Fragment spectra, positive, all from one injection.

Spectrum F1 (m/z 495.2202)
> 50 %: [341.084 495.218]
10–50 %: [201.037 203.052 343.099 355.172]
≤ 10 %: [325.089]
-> Ion formula probably C23H36NaO10+. Elutes at 336 s.
Assigned peaks: 201.037: C6H10NaO6+; 203.052: C6H12NaO6+; 341.084: C13H18NaO9+ (C10H18O lost); 343.099: C13H20NaO9+ (C10H16O lost); 355.172: C16H28NaO7+ (C7H8O3 lost); 495.218: precursor

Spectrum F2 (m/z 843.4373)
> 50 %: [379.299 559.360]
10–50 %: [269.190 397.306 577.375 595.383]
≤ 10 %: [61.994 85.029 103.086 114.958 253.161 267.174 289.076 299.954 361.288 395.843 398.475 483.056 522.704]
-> Ion C42H67O17+, likely [M+H]+ of C42H66O17; structure open. Likely class: Steroids and steroid derivatives. Elutes at 332 s.
Assigned peaks: 85.029: C4H5O2+; 267.174: C19H23O+; 269.190: C19H25O+; 289.076: C8H17O11+; 361.288: C27H37+; 379.299: C27H39O+; 577.375: C33H53O8+; 595.383: C33H55O9+

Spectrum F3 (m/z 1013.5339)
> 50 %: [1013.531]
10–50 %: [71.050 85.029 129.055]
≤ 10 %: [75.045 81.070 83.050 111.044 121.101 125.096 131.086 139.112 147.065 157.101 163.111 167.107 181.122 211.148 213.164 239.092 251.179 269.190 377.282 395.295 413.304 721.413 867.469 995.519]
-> Tentatively CC1CCC2(OC1)OC1CC3C4CC=C5CC(OC6OC(CO)C(O)C(O)C6OC6OC(C)C(OC7OC(C)C(OC8OC(C)C(O)C(O)C8O)C(O)C7O)C(O)C6O)CCC5(C)C4CCC3(C)C1(O)C2C or a related isomer (C51H82O21, [M+H-H2O]+). Likely class: Steroids and steroid derivatives. Elutes at 333 s.
Assigned peaks: 71.050: C4H7O+; 75.045: C3H7O2+; 81.070: C6H9+; 83.050: C5H7O+; 85.029: C4H5O2+; 111.044: C6H7O2+; 121.101: C9H13+; 125.096: C8H13O+; 129.055: C6H9O3+; 131.086: C10H11+; 139.112: C9H15O+; 147.065: C6H11O4+; 157.101: C12H13+; 163.111: C11H15O+; 167.107: C10H15O2+; 181.122: C11H17O2+; 211.148: C16H19+; 213.164: C16H21+; 239.092: C12H15O5+; 251.179: C19H23+; 269.190: C19H25O+; 395.295: C27H39O2+; 413.304: C27H41O3+; 721.413: C39H61O12+; 995.519: C51H79O19+ (H2O lost); 1013.531: precursor

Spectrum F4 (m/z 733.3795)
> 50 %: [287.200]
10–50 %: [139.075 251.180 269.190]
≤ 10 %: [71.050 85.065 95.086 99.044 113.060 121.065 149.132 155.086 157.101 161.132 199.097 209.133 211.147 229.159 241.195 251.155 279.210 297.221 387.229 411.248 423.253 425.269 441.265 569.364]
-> Ion formula probably C39H57O13+. Elutes at 333 s.
Assigned peaks: 85.065: C5H9O+; 99.044: C5H7O2+; 113.060: C6H9O2+; 139.075: C8H11O2+; 149.132: C11H17+; 157.101: C12H13+; 199.097: C10H15O4+; 211.147: C16H19+; 241.195: C18H25+; 251.180: C19H23+; 269.190: C19H25O+; 287.200: C19H27O2+; 297.221: C21H29O+; 425.269: C27H37O4+

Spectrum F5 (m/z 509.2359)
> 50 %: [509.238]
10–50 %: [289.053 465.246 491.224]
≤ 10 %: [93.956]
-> Ion C24H38NaO10+, likely [M+Na]+ of C24H38O10; structure open. Elutes at 337 s.
Assigned peaks: 289.053: C9H14NaO9+; 465.246: C23H38NaO8+ (CO2 lost); 491.224: C24H36NaO9+ (H2O lost); 509.238: precursor

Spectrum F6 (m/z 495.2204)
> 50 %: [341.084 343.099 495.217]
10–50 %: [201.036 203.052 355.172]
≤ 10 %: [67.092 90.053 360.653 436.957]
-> Ranked ion formulas (unconfirmed): C23H36NaO10+, score 0.12. Elutes at 343 s.

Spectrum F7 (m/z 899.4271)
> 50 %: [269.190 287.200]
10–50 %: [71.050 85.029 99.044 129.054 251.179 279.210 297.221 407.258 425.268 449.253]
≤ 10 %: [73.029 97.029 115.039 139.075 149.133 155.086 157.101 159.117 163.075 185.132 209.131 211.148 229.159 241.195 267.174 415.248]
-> Ion formula probably C44H67O19+. Elutes at 343 s.
Assigned peaks: 71.050: C4H7O+; 73.029: C3H5O2+; 85.029: C4H5O2+; 97.029: C5H5O2+; 99.044: C5H7O2+; 115.039: C5H7O3+; 129.054: C6H9O3+; 139.075: C8H11O2+; 157.101: C12H13+; 163.075: C10H11O2+; 211.148: C16H19+; 229.159: C16H21O+; 241.195: C18H25+; 251.179: C19H23+; 269.190: C19H25O+; 279.210: C21H27+; 287.200: C19H27O2+; 297.221: C21H29O+; 407.258: C27H35O3+; 415.248: C25H35O5+; 425.268: C27H37O4+; 449.253: C25H37O7+

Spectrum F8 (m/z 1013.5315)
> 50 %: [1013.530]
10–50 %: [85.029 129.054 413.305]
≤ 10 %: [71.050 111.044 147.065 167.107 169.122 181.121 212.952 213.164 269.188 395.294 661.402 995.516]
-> Tentatively CC1CCC2(OC1)OC1CC3C4CC=C5CC(OC6OC(CO)C(O)C(O)C6OC6OC(C)C(OC7OC(C)C(OC8OC(C)C(O)C(O)C8O)C(O)C7O)C(O)C6O)CCC5(C)C4CCC3(C)C1(O)C2C or a related isomer (C51H82O21, [M+H-H2O]+). Likely class: Steroids and steroid derivatives. Elutes at 335 s.
Assigned peaks: 71.050: C4H7O+; 85.029: C4H5O2+; 111.044: C6H7O2+; 129.054: C6H9O3+; 147.065: C6H11O4+; 167.107: C10H15O2+; 169.122: C10H17O2+; 181.121: C11H17O2+; 212.952: C3HO11+; 213.164: C16H21+; 395.294: C27H39O2+; 413.305: C27H41O3+; 661.402: C30H61O15+; 1013.530: precursor

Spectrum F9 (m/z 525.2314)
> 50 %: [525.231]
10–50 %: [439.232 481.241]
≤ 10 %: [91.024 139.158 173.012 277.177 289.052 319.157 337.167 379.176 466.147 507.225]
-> Ion C24H38NaO11+, likely [M+Na]+ of C24H38O11; structure open. Elutes at 340 s.
Assigned peaks: 277.177: C15H26NaO3+; 481.241: C23H38NaO9+ (CO2 lost); 525.231: precursor

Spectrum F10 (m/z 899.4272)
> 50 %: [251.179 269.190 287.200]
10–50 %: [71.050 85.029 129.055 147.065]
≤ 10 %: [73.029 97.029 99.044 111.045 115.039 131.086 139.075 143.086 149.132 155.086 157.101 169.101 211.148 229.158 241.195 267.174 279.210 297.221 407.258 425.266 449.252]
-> Ion formula probably C44H67O19+. Elutes at 333 s.
Assigned peaks: 71.050: C4H7O+; 73.029: C3H5O2+; 85.029: C4H5O2+; 97.029: C5H5O2+; 99.044: C5H7O2+; 111.045: C6H7O2+; 115.039: C5H7O3+; 129.055: C6H9O3+; 131.086: C10H11+; 139.075: C8H11O2+; 147.065: C6H11O4+; 149.132: C11H17+; 157.101: C12H13+; 211.148: C16H19+; 229.158: C16H21O+; 241.195: C18H25+; 251.179: C19H23+; 269.190: C19H25O+; 279.210: C21H27+; 287.200: C19H27O2+; 297.221: C21H29O+; 407.258: C27H35O3+; 449.252: C25H37O7+

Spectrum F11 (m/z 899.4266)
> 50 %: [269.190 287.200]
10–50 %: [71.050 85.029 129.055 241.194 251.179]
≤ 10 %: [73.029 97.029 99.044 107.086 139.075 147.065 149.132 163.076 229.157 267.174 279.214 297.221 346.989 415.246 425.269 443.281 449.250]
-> Ion formula probably C44H67O19+. Elutes at 336 s.
Assigned peaks: 71.050: C4H7O+; 73.029: C3H5O2+; 85.029: C4H5O2+; 97.029: C5H5O2+; 99.044: C5H7O2+; 107.086: C8H11+; 129.055: C6H9O3+; 139.075: C8H11O2+; 147.065: C6H11O4+; 149.132: C11H17+; 251.179: C19H23+; 267.174: C19H23O+; 269.190: C19H25O+; 287.200: C19H27O2+; 297.221: C21H29O+; 346.989: C11H7O13+; 415.246: C25H35O5+; 425.269: C27H37O4+

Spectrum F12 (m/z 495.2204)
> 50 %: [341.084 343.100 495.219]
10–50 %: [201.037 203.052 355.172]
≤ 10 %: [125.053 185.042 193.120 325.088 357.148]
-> Ion formula probably C23H36NaO10+. Elutes at 342 s.
Assigned peaks: 185.042: C6H10NaO5+; 201.037: C6H10NaO6+; 203.052: C6H12NaO6+; 341.084: C13H18NaO9+ (C10H18O lost); 343.100: C13H20NaO9+ (C10H16O lost); 355.172: C16H28NaO7+ (C7H8O3 lost); 495.219: precursor

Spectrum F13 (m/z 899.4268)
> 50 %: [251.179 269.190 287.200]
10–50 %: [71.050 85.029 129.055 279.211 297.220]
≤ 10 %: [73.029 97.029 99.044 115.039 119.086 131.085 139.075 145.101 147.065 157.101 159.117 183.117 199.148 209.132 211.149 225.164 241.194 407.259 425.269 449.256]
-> Ion formula probably C44H67O19+. Elutes at 335 s.
Assigned peaks: 71.050: C4H7O+; 73.029: C3H5O2+; 85.029: C4H5O2+; 97.029: C5H5O2+; 99.044: C5H7O2+; 115.039: C5H7O3+; 119.086: C9H11+; 129.055: C6H9O3+; 131.085: C10H11+; 139.075: C8H11O2+; 147.065: C6H11O4+; 159.117: C12H15+; 183.117: C14H15+; 199.148: C15H19+; 225.164: C17H21+; 241.194: C18H25+; 251.179: C19H23+; 269.190: C19H25O+; 279.211: C21H27+; 287.200: C19H27O2+; 407.259: C27H35O3+; 425.269: C27H37O4+

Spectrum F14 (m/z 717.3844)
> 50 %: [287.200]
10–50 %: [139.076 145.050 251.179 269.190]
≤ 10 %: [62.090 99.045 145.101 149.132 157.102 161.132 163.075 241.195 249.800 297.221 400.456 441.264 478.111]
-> Ranked ion formulas (unconfirmed): C39H57O12+, score 0.74. If right, neutral C39H56O12, [M+H]+. Under C39H57O12+: assigned ions: 441.264 C27H37O5+, 287.200 C19H27O2+, 269.190 C19H25O+, 251.179 C19H23+, 241.195 C18H25+, 157.102 C12H13+, 149.132 C11H17+, 145.050 C6H9O4+, 139.076 C8H11O2+, 99.045 C5H7O2+. Elutes at 335 s.

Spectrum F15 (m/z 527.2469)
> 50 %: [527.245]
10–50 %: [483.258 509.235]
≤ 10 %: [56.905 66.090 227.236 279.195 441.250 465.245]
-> Ion C24H40NaO11+, likely [M+Na]+ of C24H40O11; structure open. Elutes at 333 s.
Assigned peaks: 279.195: C17H27O3+; 465.245: C23H38NaO8+ (CH2O3 lost); 483.258: C23H40NaO9+ (CO2 lost); 509.235: C24H38NaO10+ (H2O lost); 527.245: precursor

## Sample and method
Source: Arisaema triphyllum
MS platform: Orbitrap Fusion
Material: stem
Setting: botanical garden, adult live plants
Title: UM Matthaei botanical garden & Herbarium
